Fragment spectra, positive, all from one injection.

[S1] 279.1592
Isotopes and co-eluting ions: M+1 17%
149.023:100[C8H5O3+] 205.086:4 57.070:3
Assignment: Likely formula C16H22O4 ([M+H]+, ion C16H23O4+). Likely class: Benzene and substituted derivatives. RT = 8.8 min Collision energy 22.5.
Candidates for C16H22O4 [M+H]+, with the chance of each: Dibutyl phthalate, CCCCOC(=O)c1ccccc1C(=O)OCCCC, p=0.44 | Diisobutyl phthalate, CC(C)COC(=O)c1ccccc1C(=O)OCC(C)C, p=0.08 | Butyl isobutyl phthalate, CCCCOC(=O)c1ccccc1C(=O)OCC(C)C, p=0.07 | Octyl hydrogen phthalate, CCCCCCCCOC(=O)c1ccccc1C(=O)O, p=0.06 | other, p=0.35

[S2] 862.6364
184.073:100[C5H15NO4P+] 862.626:4[C50H89NO8P+ (precursor)]
Assignment: Likely formula C50H88NO8P ([M+H]+, ion C50H89NO8P+). A better scan would help confirm this. RT = 8.8 min Collision energy 22.5.

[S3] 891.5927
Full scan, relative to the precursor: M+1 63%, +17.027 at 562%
631.566:100[C41H75O4+] 95.086:8[C7H11+] 184.074:6 706.587:5 81.070:5[C6H9+] 109.102:4 341.306:4 83.086:3 267.270:2 631.458:2
Assignment: Tentatively the lipid PI 38:2 (C47H87O13P, [M+H]+). RT = 8.8 min Collision energy 22.5.

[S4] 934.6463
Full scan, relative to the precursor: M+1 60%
657.582:100[C43H77O4+] 631.565:8[C41H75O4+] 592.564:3 868.096:3 635.012:3 73.065:2 206.812:2 496.311:2 142.911:2 315.818:2
Assignment: Likely formula C49H89O13P ([M+NH4]+, ion C49H93NO13P+). RT = 8.9 min Collision energy 22.5.

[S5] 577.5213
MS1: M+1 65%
577.521:100[C37H69O4+ (precursor)] 95.086:7[C7H11+] 265.251:7[C18H33O+] 71.086:7[C5H11+] 81.070:6[C6H9+] 160.976:6 135.118:6[C10H15+] 315.344:6 197.889:5 109.101:5[C8H13+]
Assignment: Tentative composition C37H69O4+. RT = 8.9 min Collision energy 22.5.

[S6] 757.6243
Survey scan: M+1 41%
184.073:100[C5H15NO4P+] 616.538:22 615.529:2
Assignment: Likely the lipid SM 38:2;O2 (C43H85N2O6P, [M+H]+). RT = 8.9 min Collision energy 22.5.

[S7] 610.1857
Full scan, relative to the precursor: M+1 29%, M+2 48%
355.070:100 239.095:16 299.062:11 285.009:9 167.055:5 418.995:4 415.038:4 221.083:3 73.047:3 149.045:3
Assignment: Likely siloxane background ion. RT = 8.9 min Collision energy 22.5.

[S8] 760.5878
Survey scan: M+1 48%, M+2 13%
184.073:100[C5H15NO4P+] 760.585:6[C42H83NO8P+ (precursor)] 86.096:1
Assignment: Likely formula C42H82NO8P ([M+H]+, ion C42H83NO8P+). Likely class: Glycerophospholipids. RT = 8.9 min Collision energy 22.5.

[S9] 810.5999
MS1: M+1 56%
184.073:100[C5H15NO4P+] 810.598:7[C46H85NO8P+ (precursor)] 86.097:2 184.047:1
Assignment: Likely formula C46H84NO8P ([M+H]+, ion C46H85NO8P+). RT = 8.9 min Collision energy 22.5.

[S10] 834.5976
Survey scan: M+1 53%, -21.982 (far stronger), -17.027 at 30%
651.532:100 834.600:76[C46H86NNaO8P+ (precursor)] 146.982:67[C2H5NaO4P+] 775.524:67[C43H77NaO8P+ (C3H9N lost)] 184.073:36 86.096:31[C5H12N+] 629.550:19 116.143:6[C7H18N+] 775.392:5 747.492:4
Assignment: Tentative composition C46H86NNaO8P+. Likely class: Glycerophospholipids. RT = 8.9 min Collision energy 22.5.

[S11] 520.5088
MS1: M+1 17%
264.269:100[C18H34N+] 520.510:26[C34H66NO2+ (precursor)] 502.502:8 86.963:7 168.904:7 286.239:7 340.254:7 82.032:6
Assignment: Tentative composition C34H66NO2+. RT = 8.9 min Collision energy 22.5.

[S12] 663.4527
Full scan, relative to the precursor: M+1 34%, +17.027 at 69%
551.329:100[C34H48O4P+] 495.267:74[C30H40O4P+] 607.390:64[C38H56O4P+ (C4H8 lost)] 663.456:26[C42H64O4P+ (precursor)] 615.720:7 131.157:6 412.803:5 286.910:5 80.910:5 67.963:5
Assignment: Likely Tris(2,4-di-tert-butylphenyl)phosphate, CC(C)(C)c1ccc(OP(=O)(Oc2ccc(C(C)(C)C)cc2C(C)(C)C)Oc2ccc(C(C)(C)C)cc2C(C)(C)C)c(C(C)(C)C)c1 (C42H63O4P, [M+H]+). Likely class: Organic phosphoric acids and derivatives. RT = 8.9 min Collision energy 22.5.
Candidates for C42H63O4P [M+H]+, with the chance of each: Tris(2,4-di-tert-butylphenyl)phosphate, CC(C)(C)c1ccc(OP(=O)(Oc2ccc(C(C)(C)C)cc2C(C)(C)C)Oc2ccc(C(C)(C)C)cc2C(C)(C)C)c(C(C)(C)C)c1, p=0.76 | other, p=0.24

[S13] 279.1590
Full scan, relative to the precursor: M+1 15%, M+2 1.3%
149.023:100[C8H5O3+] 205.086:4 57.070:3
Assignment: Likely formula C16H22O4 ([M+H]+, ion C16H23O4+). Likely class: Benzene and substituted derivatives. RT = 9.0 min Collision energy 22.5.
Candidates for C16H22O4 [M+H]+, with the chance of each: Dibutyl phthalate, CCCCOC(=O)c1ccccc1C(=O)OCCCC, p=0.44 | Diisobutyl phthalate, CC(C)COC(=O)c1ccccc1C(=O)OCC(C)C, p=0.08 | Butyl isobutyl phthalate, CCCCOC(=O)c1ccccc1C(=O)OCC(C)C, p=0.06 | Octyl hydrogen phthalate, CCCCCCCCOC(=O)c1ccccc1C(=O)O, p=0.05 | other, p=0.37

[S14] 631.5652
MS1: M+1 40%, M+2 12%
631.567:100[C41H75O4+ (precursor)] 341.305:33[C21H41O3+] 109.101:12[C8H13+] 81.070:11[C6H9+] 95.086:8[C7H11+] 97.101:7[C7H13+] 57.070:6[C4H9+] 123.117:6[C9H15+] 71.086:6[C5H11+] 183.803:6
Assignment: Likely formula C41H76O5 ([M+H-H2O]+, ion C41H75O4+). Likely class: Glycerolipids. A better scan would help confirm this. RT = 9.0 min Collision energy 22.5.

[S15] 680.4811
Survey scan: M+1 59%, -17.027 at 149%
607.391:100[C38H56O4P+ (C4H11N lost)] 551.329:76[C34H48O4P+] 663.453:63[C42H64O4P+ (NH3 lost)] 495.266:26[C30H40O4P+] 565.515:6 86.964:5 135.854:4 88.013:4 517.576:3 156.820:3
Assignment: Likely Tris(2,4-di-tert-butylphenyl)phosphate, CC(C)(C)c1ccc(OP(=O)(Oc2ccc(C(C)(C)C)cc2C(C)(C)C)Oc2ccc(C(C)(C)C)cc2C(C)(C)C)c(C(C)(C)C)c1 (C42H63O4P, [M+NH4]+). Likely class: Organic phosphoric acids and derivatives. RT = 9.0 min Collision energy 22.5.
Candidates for C42H63O4P [M+NH4]+, with the chance of each: Tris(2,4-di-tert-butylphenyl)phosphate, CC(C)(C)c1ccc(OP(=O)(Oc2ccc(C(C)(C)C)cc2C(C)(C)C)Oc2ccc(C(C)(C)C)cc2C(C)(C)C)c(C(C)(C)C)c1, p=0.71 | tris(3,5-ditert-butylphenyl) phosphate, CC(C)(C)c1cc(OP(=O)(Oc2cc(C(C)(C)C)cc(C(C)(C)C)c2)Oc2cc(C(C)(C)C)cc(C(C)(C)C)c2)cc(C(C)(C)C)c1, p=0.04 | other, p=0.25

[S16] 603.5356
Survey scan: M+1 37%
603.537:100[C39H71O4+ (precursor)] 265.254:11[C18H33O+] 83.086:8[C6H11+] 95.086:8[C7H11+] 576.844:8 517.240:7 135.116:7[C10H15+] 77.912:6
Assignment: Tentative composition C39H71O4+. RT = 9.0 min Collision energy 22.5.

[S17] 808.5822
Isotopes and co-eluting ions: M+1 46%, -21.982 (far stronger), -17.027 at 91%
625.516:100 808.583:93[C44H84NNaO8P+ (precursor)] 146.982:82[C2H5NaO4P+] 749.508:71[C41H75NaO8P+ (C3H9N lost)] 184.074:37 86.096:30[C5H12N+] 603.534:21 163.118:4 579.519:4 121.839:4
Assignment: Likely formula C44H84NO8P ([M+Na]+, ion C44H84NNaO8P+). Likely class: Glycerophospholipids. RT = 9.0 min Collision energy 22.5.

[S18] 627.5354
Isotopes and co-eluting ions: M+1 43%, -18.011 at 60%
341.305:100[C21H41O3+] 627.537:82[C41H71O4+ (precursor)] 91.054:15[C7H7+] 81.070:14[C6H9+] 109.102:11[C8H13+] 131.086:11[C10H11+] 95.085:11[C7H11+] 620.432:11 614.972:10 67.054:10[C5H7+]
Assignment: Tentative composition C41H71O4+. RT = 9.0 min Collision energy 22.5.

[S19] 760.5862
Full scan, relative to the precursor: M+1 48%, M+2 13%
184.073:100[C5H15NO4P+] 760.585:6[C42H83NO8P+ (precursor)] 86.096:1
Assignment: Likely formula C42H82NO8P ([M+H]+, ion C42H83NO8P+). Likely class: Glycerophospholipids. RT = 9.0 min Collision energy 22.5.

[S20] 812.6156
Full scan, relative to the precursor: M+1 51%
184.073:100[C5H15NO4P+] 812.617:6[C46H87NO8P+ (precursor)] 86.096:2
Assignment: Likely formula C46H86NO8P ([M+H]+, ion C46H87NO8P+). Likely class: Glycerophospholipids. RT = 9.1 min Collision energy 22.5.

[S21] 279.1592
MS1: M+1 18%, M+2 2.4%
149.023:100[C8H5O3+] 205.086:4 57.070:3
Assignment: Likely formula C16H22O4 ([M+H]+, ion C16H23O4+). Likely class: Benzene and substituted derivatives. RT = 9.1 min Collision energy 22.5.
Candidates for C16H22O4 [M+H]+, with the chance of each: Dibutyl phthalate, CCCCOC(=O)c1ccccc1C(=O)OCCCC, p=0.43 | Diisobutyl phthalate, CC(C)COC(=O)c1ccccc1C(=O)OCC(C)C, p=0.09 | Butyl isobutyl phthalate, CCCCOC(=O)c1ccccc1C(=O)OCC(C)C, p=0.07 | Octyl hydrogen phthalate, CCCCCCCCOC(=O)c1ccccc1C(=O)O, p=0.06 | other, p=0.35

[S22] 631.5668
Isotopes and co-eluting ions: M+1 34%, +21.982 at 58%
631.565:100[C41H75O4+ (precursor)] 341.306:73[C21H41O3+] 599.964:23 160.843:15
Assignment: Tentative composition C41H75O4+. RT = 9.1 min Collision energy 22.5.

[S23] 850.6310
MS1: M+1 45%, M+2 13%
184.073:100[C5H15NO4P+] 850.628:6[C49H89NO8P+ (precursor)] 791.490:6 121.053:4 394.346:3 349.786:3 441.672:3 77.037:2
Assignment: Tentative composition C49H89NO8P+. RT = 9.1 min Collision energy 22.5.

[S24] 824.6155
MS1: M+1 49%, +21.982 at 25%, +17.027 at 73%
184.073:100[C5H15NO4P+] 824.614:5[C47H87NO8P+ (precursor)] 196.074:4 587.909:3 409.929:2 449.409:2 322.762:2 452.842:2 210.991:2 63.996:2
Assignment: Tentative composition C47H87NO8P+. Likely class: Glycerophospholipids. RT = 9.2 min Collision energy 22.5.

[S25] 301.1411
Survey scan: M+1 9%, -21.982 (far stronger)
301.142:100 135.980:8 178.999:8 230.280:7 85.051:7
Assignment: Composition C16H22NaO4+; not identified further. Another ion of the same compound would help confirm this. RT = 9.2 min Collision energy 22.5.

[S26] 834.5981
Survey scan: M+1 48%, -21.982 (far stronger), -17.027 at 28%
651.530:100 834.598:71[C46H86NNaO8P+ (precursor)] 775.524:66[C43H77NaO8P+ (C3H9N lost)] 146.982:61[C2H5NaO4P+] 184.073:25 86.097:23[C5H12N+] 629.551:13 88.112:5[C5H14N+] 796.338:4
Assignment: Tentative composition C46H86NNaO8P+. Likely class: Glycerophospholipids. RT = 9.2 min Collision energy 22.5.

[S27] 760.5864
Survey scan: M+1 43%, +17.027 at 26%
184.073:100[C5H15NO4P+] 760.585:6[C42H83NO8P+ (precursor)] 86.096:2
Assignment: Likely formula C42H82NO8P ([M+H]+, ion C42H83NO8P+). Likely class: Glycerophospholipids. RT = 9.2 min Collision energy 22.5.

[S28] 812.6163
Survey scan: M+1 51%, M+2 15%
184.073:100[C5H15NO4P+] 812.616:6[C46H87NO8P+ (precursor)] 86.096:2
Assignment: Likely formula C46H86NO8P ([M+H]+, ion C46H87NO8P+). Likely class: Glycerophospholipids. RT = 9.2 min Collision energy 22.5.

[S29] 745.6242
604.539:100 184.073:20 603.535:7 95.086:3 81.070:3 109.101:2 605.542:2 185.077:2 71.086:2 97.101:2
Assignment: Tentative composition C42H86N2O6P+. The spectrum may be mixed. RT = 9.2 min Collision energy 22.5.

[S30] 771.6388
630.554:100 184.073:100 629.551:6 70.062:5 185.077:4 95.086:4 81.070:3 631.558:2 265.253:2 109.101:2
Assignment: Tentative composition C44H88N2O6P+. The spectrum may be mixed. RT = 9.2 min Collision energy 22.5.

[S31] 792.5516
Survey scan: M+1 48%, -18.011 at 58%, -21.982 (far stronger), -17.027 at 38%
164.008:100[C2H8NNaO4P+] 651.533:71 792.552:56[C43H80NNaO8P+ (precursor)] 749.511:34[C41H75NaO8P+ (C2H5N lost)] 629.550:28 120.966:21 184.074:14 130.159:8[C8H20N+] 607.558:7 481.570:5
Assignment: Tentative composition C43H80NNaO8P+. Likely class: Glycerophospholipids. RT = 9.2 min Collision energy 22.5.

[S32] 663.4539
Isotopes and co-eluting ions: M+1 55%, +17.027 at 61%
551.328:100[C34H48O4P+] 495.266:81[C30H40O4P+] 607.391:63[C38H56O4P+ (C4H8 lost)] 663.452:14[C42H64O4P+ (precursor)] 439.201:5[C26H32O4P+] 248.069:5 485.005:4 284.825:4 313.862:4 153.194:4
Assignment: Likely Tris(2,4-di-tert-butylphenyl)phosphate, CC(C)(C)c1ccc(OP(=O)(Oc2ccc(C(C)(C)C)cc2C(C)(C)C)Oc2ccc(C(C)(C)C)cc2C(C)(C)C)c(C(C)(C)C)c1 (C42H63O4P, [M+H]+). Likely class: Organic phosphoric acids and derivatives. RT = 9.2 min Collision energy 22.5.
Candidates for C42H63O4P [M+H]+, with the chance of each: Tris(2,4-di-tert-butylphenyl)phosphate, CC(C)(C)c1ccc(OP(=O)(Oc2ccc(C(C)(C)C)cc2C(C)(C)C)Oc2ccc(C(C)(C)C)cc2C(C)(C)C)c(C(C)(C)C)c1, p=0.79 | tris(3,5-ditert-butylphenyl) phosphate, CC(C)(C)c1cc(OP(=O)(Oc2cc(C(C)(C)C)cc(C(C)(C)C)c2)Oc2cc(C(C)(C)C)cc(C(C)(C)C)c2)cc(C(C)(C)C)c1, p=0.04 | other, p=0.17

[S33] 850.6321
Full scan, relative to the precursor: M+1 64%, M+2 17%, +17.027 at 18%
184.073:100[C5H15NO4P+] 850.624:5[C49H89NO8P+ (precursor)] 739.402:4 196.786:3 383.082:3 258.303:3 112.038:3 66.946:3
Assignment: Tentative composition C49H89NO8P+. Likely class: Glycerophospholipids. RT = 9.3 min Collision energy 22.5.

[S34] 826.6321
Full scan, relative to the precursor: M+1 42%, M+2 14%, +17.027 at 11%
184.073:100[C5H15NO4P+] 826.624:6[C47H89NO8P+ (precursor)] 207.998:1 445.892:1 357.047:1
Assignment: Likely formula C47H88NO8P ([M+H]+, ion C47H89NO8P+). Likely class: Glycerophospholipids. RT = 9.3 min Collision energy 22.5.

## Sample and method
Species: Homo sapiens
Instrument: Thermo Q Exactive Orbitrap
Sample: time: 24 h; treatment: untreated control; method: Reversed phase; Acquity CSH C18 (100 x 2.1mm, 1.7um); strain: HepG2; material: HepG2 cells; variable: Control
Dataset: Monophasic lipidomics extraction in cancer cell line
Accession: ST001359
